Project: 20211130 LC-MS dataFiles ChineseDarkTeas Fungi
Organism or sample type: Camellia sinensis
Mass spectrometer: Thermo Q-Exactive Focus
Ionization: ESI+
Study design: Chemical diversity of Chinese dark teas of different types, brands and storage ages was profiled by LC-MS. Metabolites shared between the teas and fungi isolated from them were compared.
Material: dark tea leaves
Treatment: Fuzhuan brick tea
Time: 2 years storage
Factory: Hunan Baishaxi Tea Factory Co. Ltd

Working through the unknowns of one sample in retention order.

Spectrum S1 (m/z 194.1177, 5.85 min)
**Strong, > 10 %** 58.066 [C3H8N+], 107.049 [C7H7O+], 135.044 [C8H7O2+], 194.118 [precursor]
**Weak, ≤ 10 %** 118.955, 120.033, 130.017, 170.973
ID: Ion C11H16NO2+, likely [M]+ of C11H16NO2; structure open. Estimated probability 0.87.
Ranked candidates for C11H16NO2 [M]+: (4-carboxyphenyl)methyl-trimethylazanium, C[N+](C)(C)Cc1ccc(C(=O)O)cc1 0.52 | (3-carboxyphenyl)methyl-trimethylazanium, C[N+](C)(C)Cc1cccc(C(=O)O)c1 0.06 | something else 0.42

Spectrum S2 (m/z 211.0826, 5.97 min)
**Strong, > 10 %** 126.066 [C5H8N3O+], 154.061 [C6H8N3O2+], 211.083 [precursor]
**Weak, ≤ 10 %** 54.910, 62.036, 117.160, 128.952
ID: Tentatively 1,3,7-trimethyluric acid, Cn1c(=O)c2c(nc(O)n2C)n(C)c1=O (C8H10N4O3, [M+H]+). Estimated probability 0.55.
Ranked candidates for C8H10N4O3 [M+H]+: 1,3,7-trimethyluric acid, Cn1c(=O)c2c(nc(O)n2C)n(C)c1=O 0.55 | 1,3,9-trimethyluric acid, Cn1c(=O)c2[nH]c(=O)n(C)c2n(C)c1=O 0.24 | 3-(hydroxymethyl)-1,8-dimethyl-7H-purine-2,6-dione, Cc1nc2c([nH]1)c(=O)n(C)c(=O)n2CO 0.04 | something else 0.17

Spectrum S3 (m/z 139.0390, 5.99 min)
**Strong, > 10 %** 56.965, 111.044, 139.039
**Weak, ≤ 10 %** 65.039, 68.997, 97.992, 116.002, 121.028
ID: Ion C7H7O3+, likely [M+H]+ of C7H6O3; structure open.
